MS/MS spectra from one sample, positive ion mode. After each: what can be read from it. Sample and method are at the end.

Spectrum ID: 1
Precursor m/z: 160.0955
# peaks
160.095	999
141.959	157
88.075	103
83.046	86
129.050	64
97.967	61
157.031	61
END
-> Best ion formula, uncertain: C7H14NO3+. A better scan would help confirm this. tR 0.3 min.

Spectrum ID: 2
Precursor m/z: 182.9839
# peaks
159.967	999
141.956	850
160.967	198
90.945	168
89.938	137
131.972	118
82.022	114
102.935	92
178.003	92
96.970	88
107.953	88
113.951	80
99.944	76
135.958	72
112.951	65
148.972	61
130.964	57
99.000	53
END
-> Likely inorganic or metal-containing ion. Estimated probability 0.80. tR 0.4 min.

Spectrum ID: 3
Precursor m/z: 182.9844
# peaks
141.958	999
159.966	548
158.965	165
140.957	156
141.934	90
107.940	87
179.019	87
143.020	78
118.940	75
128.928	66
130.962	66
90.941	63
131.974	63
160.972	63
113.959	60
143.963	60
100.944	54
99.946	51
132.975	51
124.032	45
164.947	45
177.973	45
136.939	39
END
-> Likely inorganic or metal-containing ion. A better scan would help confirm this. Estimated probability 0.78. tR 0.9 min.

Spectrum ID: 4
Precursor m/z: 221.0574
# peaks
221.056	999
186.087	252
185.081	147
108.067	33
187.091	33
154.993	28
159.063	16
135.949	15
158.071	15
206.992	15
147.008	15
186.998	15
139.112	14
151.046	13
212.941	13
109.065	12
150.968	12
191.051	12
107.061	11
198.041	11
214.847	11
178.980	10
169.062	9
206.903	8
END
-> Composition C10H10ClN4+; not identified further. A better scan would help confirm this. tR 1.3 min.

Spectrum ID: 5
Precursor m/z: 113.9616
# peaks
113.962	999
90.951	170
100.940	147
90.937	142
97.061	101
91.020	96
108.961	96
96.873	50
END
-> Likely inorganic or metal-containing ion. A better scan would help confirm this. Estimated probability 0.56. tR 1.5 min.

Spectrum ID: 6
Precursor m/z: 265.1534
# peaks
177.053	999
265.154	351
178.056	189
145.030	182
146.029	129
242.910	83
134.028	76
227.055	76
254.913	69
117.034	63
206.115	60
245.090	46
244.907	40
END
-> [M+H]+ of C14H20N2O3, probably Feruloylputrescine, COc1cc(C=CC(=O)NCCCCN)ccc1O. A better scan would help confirm this. Estimated probability 0.74. tR 1.5 min.
Chance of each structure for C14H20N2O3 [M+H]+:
- Feruloylputrescine, COc1cc(C=CC(=O)NCCCCN)ccc1O (74%)
- none of these (26%)
Peak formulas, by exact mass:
- 117.034 = C8H5O+ loss of C6H16N2O2
- 177.053 = C10H9O3+ feruloyl acylium
- 265.154 = precursor

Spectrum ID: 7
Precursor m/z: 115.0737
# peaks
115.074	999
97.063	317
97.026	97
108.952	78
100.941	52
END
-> Ion C6H11O2+, likely [M+H]+ of C6H10O2; structure open. Estimated probability 0.84. tR 1.5 min.
Peak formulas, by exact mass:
- 97.063 = C6H9O+ loss of H2O
- 115.074 = precursor

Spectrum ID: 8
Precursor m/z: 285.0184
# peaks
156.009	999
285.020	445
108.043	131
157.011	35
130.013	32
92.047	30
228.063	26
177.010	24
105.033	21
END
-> [M+H]+ of C10H9ClN4O2S, probably Sulfachloropyridazine, Nc1ccc(S(=O)(=O)Nc2ccc(Cl)nn2)cc1. Estimated probability 0.88. tR 2.3 min.
Chance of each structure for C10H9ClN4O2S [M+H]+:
- Sulfachloropyridazine, Nc1ccc(S(=O)(=O)Nc2ccc(Cl)nn2)cc1 (88%)
- Sulfaclozine, Nc1ccc(S(=O)(=O)Nc2cncc(Cl)n2)cc1 (4%)
- none of these (8%)
Peak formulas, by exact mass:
- 108.043 = C6H6NO+ loss of C4H4ClN3OS
- 285.020 = precursor

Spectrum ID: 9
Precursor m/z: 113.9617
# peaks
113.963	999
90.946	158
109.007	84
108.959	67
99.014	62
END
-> Likely inorganic or metal-containing ion. A better scan would help confirm this. Estimated probability 0.66. tR 2.4 min.

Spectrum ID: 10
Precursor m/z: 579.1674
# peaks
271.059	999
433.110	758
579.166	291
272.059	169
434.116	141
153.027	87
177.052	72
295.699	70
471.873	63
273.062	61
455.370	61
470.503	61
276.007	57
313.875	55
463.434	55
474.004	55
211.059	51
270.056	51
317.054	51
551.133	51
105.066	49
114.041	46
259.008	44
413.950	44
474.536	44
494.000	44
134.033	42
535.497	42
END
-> [M+H]+ of C27H30O14; a weak lead is Rhoifolin, CC1OC(OC2C(Oc3cc(O)c4c(=O)cc(-c5ccc(O)cc5)oc4c3)OC(CO)C(O)C2O)C(O)C(O)C1O or something close to it. A better scan would help confirm this. Estimated probability 0.54. tR 2.7 min.
Chance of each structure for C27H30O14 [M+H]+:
- Rhoifolin, CC1OC(OC2C(Oc3cc(O)c4c(=O)cc(-c5ccc(O)cc5)oc4c3)OC(CO)C(O)C2O)C(O)C(O)C1O (9%)
- Isorhoifolin, CC1OC(OCC2OC(Oc3cc(O)c4c(=O)cc(-c5ccc(O)cc5)oc4c3)C(O)C(O)C2O)C(O)C(O)C1O (3%)
- none of these (88%)
Peak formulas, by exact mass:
- 211.059 = C10H11O5+
- 259.008 = C9H7O9+
- 271.059 = C15H11O5+
- 433.110 = C21H21O10+ loss of C6H10O4
- 579.166 = precursor

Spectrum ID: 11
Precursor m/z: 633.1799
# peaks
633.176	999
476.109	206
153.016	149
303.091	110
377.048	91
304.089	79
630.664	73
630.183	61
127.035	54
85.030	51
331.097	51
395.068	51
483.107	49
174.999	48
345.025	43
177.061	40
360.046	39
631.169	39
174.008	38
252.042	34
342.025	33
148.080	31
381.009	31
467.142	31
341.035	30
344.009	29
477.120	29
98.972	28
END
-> Best ion formula, uncertain: C28H34NaO15+. Estimated probability 0.66. tR 2.8 min.
Chance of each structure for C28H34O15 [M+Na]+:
- Hesperidin, COc1ccc(C2CC(=O)c3c(O)cc(OC4OC(COC5OC(C)C(O)C(O)C5O)C(O)C(O)C4O)cc3O2)cc1O (27%)
- none of these (73%)
Peak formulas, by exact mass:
- 127.035 = C4H8NaO3+
- 153.016 = C5H6NaO4+
- 174.999 = C7H4NaO4+
- 303.091 = C9H19O11+
- 381.009 = C15H9O12+

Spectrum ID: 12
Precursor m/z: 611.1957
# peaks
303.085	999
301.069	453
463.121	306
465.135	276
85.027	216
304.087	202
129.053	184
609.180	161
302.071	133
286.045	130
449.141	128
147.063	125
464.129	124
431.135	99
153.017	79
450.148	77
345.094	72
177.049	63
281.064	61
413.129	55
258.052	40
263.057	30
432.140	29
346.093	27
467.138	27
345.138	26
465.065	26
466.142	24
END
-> [M+H]+ of C28H34O15; a weak lead is Hesperidin, COc1ccc(C2CC(=O)c3c(O)cc(OC4OC(COC5OC(C)C(O)C(O)C5O)C(O)C(O)C4O)cc3O2)cc1O or something close to it. Estimated probability 0.66. tR 2.8 min.
Chance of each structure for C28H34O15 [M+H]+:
- Hesperidin, COc1ccc(C2CC(=O)c3c(O)cc(OC4OC(COC5OC(C)C(O)C(O)C5O)C(O)C(O)C4O)cc3O2)cc1O (66%)
- Clematin, COc1cc(C2CC(=O)c3c(O)cc(OC4OC(COC5OC(C)C(O)C(O)C5O)C(O)C(O)C4O)cc3O2)ccc1O (4%)
- Neohesperidin, COc1ccc(C2CC(=O)c3c(O)cc(OC4OC(CO)C(O)C(O)C4OC4OC(C)C(O)C(O)C4O)cc3O2)cc1O (4%)
- COc1ccc(C=CC(=O)c2c(O)cc(OC3OC(CO)C(O)C(O)C3OC3OC(C)C(O)C(O)C3O)cc2O)cc1O (3%)
- none of these (23%)
Peak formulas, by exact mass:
- 85.027 = C4H5O2+
- 129.053 = C6H9O3+
- 153.017 = C7H5O4+
- 281.064 = C13H13O7+
- 301.069 = C16H13O6+
- 303.085 = C16H15O6+
- 345.094 = C18H17O7+
- 413.129 = C15H25O13+ loss of C13H10O2
- 431.135 = C22H23O9+ loss of C6H12O6
- 449.141 = C22H25O10+ loss of C6H10O5
- 463.121 = C22H23O11+ loss of C6H12O4
- 465.135 = C22H25O11+ loss of C6H10O4

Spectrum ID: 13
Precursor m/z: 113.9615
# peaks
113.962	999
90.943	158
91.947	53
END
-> Likely inorganic or metal-containing ion. A better scan would help confirm this. Estimated probability 0.70. tR 3.3 min.

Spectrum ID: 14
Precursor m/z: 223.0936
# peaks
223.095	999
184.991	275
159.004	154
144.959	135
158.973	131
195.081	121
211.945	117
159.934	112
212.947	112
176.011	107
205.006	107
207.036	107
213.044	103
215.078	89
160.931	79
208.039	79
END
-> Composition C10H16NaO4+; not identified further. This ion alone may not settle the call. Some main peaks are unassigned, so the spectrum may be mixed. tR 4.6 min.

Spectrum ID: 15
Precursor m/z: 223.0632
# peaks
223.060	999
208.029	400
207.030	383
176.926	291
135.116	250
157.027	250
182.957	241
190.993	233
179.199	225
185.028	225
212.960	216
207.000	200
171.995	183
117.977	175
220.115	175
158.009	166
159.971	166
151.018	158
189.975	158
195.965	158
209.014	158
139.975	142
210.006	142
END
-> Likely siloxane background ion. A better scan would help confirm this. Estimated probability 0.93. tR 4.8 min.

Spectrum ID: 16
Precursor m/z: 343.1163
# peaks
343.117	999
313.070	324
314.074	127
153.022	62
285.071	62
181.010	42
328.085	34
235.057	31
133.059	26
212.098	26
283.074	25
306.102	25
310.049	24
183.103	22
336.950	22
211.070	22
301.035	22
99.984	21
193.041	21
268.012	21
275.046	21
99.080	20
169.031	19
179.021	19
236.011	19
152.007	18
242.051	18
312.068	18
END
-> Ion C19H19O6+, likely [M+H]+ of C19H18O6; structure open. tR 4.9 min.

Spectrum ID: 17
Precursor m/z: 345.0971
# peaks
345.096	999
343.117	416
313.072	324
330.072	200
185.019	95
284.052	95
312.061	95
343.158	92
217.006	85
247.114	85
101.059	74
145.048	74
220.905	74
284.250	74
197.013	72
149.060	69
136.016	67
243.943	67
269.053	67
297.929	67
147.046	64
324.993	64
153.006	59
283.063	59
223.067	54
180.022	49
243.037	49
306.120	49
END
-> Best ion formula, uncertain: C18H17O7+. tR 4.9 min.

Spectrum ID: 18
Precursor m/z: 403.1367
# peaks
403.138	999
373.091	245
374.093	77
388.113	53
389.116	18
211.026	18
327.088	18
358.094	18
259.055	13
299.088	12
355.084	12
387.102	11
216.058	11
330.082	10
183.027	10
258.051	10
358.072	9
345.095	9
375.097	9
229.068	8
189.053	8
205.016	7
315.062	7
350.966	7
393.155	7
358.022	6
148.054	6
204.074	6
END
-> Best ion formula, uncertain: C21H23O8+. Class: Flavonoids. Estimated probability 0.66. tR 5.3 min.
Chance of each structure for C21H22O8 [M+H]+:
- Nobiletin, COc1ccc(-c2cc(=O)c3c(OC)c(OC)c(OC)c(OC)c3o2)cc1OC (23%)
- COc1ccc(OC)c(-c2cc(=O)c3c(OC)c(OC)c(OC)c(OC)c3o2)c1 (5%)
- none of these (72%)
Peak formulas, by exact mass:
- 327.088 = C18H15O6+ loss of C3H8O2
- 373.091 = C19H17O8+ loss of C2H6
- 403.138 = precursor

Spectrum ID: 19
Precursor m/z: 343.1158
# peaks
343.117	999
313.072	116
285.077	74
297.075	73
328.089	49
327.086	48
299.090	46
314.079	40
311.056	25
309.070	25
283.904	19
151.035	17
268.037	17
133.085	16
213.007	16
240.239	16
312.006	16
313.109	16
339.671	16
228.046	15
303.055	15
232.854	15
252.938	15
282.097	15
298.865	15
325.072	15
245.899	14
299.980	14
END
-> Ion C19H19O6+, likely [M+H]+ of C19H18O6; structure open. tR 5.3 min.

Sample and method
Organism: Citrus sinensis
MS platform: maXis 4G
Study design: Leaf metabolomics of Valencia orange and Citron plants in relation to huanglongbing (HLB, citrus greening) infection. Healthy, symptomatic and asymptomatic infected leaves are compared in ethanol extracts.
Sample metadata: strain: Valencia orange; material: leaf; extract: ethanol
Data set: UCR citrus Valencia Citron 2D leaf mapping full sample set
